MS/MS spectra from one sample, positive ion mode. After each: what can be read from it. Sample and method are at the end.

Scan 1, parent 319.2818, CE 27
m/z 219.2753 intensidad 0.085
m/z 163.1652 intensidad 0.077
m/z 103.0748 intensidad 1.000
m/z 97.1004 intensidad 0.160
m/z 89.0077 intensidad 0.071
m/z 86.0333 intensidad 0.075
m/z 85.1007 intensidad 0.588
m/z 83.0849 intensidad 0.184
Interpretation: Small ions: 103.0748 C5H11O2+, 97.1004 C7H13+, 85.1007 C6H13+, 83.0849 C6H11+. No confident formula. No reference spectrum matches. tR 0.1 min.

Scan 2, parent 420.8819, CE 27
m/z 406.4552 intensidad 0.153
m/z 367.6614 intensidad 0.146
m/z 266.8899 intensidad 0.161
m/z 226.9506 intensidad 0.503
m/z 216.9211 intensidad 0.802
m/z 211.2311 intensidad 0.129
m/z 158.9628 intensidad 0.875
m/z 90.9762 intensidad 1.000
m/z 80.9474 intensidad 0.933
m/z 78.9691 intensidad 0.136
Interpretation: Reads as inorganic or metal-containing ion. (p = 0.80). tR 0.1 min.

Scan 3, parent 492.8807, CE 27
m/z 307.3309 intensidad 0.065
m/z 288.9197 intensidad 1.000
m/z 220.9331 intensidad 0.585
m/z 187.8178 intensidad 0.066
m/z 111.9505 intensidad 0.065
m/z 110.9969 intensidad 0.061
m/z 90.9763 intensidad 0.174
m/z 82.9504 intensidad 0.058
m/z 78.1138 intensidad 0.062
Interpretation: Reads as inorganic or metal-containing ion. (p = 0.80). tR 0.1 min.

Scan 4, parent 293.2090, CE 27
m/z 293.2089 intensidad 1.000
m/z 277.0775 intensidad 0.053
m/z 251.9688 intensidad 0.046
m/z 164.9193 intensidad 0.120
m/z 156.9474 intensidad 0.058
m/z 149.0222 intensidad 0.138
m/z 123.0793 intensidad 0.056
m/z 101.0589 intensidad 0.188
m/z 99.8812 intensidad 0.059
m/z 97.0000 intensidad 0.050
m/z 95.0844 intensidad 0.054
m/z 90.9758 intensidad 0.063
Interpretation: Small ions: 101.0589 C5H9O2+, 95.0844 C7H11+. No confident formula. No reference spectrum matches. tR 0.1 min.

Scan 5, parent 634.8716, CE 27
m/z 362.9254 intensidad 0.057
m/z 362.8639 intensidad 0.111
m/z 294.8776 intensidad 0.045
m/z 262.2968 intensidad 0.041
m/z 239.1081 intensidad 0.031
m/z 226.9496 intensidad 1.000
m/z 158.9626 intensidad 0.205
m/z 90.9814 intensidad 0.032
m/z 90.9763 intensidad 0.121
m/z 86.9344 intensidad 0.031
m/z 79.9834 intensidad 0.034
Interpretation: Reads as inorganic or metal-containing ion. (p = 0.80). tR 0.1 min.

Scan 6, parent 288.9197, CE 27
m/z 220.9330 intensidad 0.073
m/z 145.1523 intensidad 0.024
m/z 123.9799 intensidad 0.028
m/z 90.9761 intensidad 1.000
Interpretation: Reads as inorganic or metal-containing ion. (p = 0.65). tR 0.1 min.

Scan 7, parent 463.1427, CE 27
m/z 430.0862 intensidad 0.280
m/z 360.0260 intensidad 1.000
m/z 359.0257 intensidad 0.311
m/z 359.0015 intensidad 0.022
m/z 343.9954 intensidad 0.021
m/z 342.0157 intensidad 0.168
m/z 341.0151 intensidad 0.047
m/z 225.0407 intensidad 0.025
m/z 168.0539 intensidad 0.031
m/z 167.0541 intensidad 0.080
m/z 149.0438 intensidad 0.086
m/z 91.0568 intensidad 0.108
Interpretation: Reads as siloxane background ion. (p = 0.95). tR 0.1 min.

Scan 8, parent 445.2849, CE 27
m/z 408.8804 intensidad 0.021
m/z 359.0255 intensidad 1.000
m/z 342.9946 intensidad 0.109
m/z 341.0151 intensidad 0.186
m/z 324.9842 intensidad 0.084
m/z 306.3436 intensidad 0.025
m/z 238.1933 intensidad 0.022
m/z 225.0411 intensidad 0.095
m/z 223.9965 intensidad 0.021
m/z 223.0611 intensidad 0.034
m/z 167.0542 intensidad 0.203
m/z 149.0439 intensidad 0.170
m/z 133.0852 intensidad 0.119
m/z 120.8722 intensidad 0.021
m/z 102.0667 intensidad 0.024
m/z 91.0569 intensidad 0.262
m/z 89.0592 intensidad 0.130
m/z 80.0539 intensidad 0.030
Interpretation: Reads as siloxane background ion. (p = 0.95) The spectrum may be mixed. tR 0.1 min.

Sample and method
Source: Helicoverpa armigera
Instrument: Thermo Fusion Tribrid Orbitrap
Sample: material: whole larvae; time: early response (0.5-6 h); medium: artificial diet; method: positive mode; treatment: artificial diet (control); chromatography: Reversed phase; ACQUITY UPLC HSS T3 (100 x 2.1mm,1.8um)
Data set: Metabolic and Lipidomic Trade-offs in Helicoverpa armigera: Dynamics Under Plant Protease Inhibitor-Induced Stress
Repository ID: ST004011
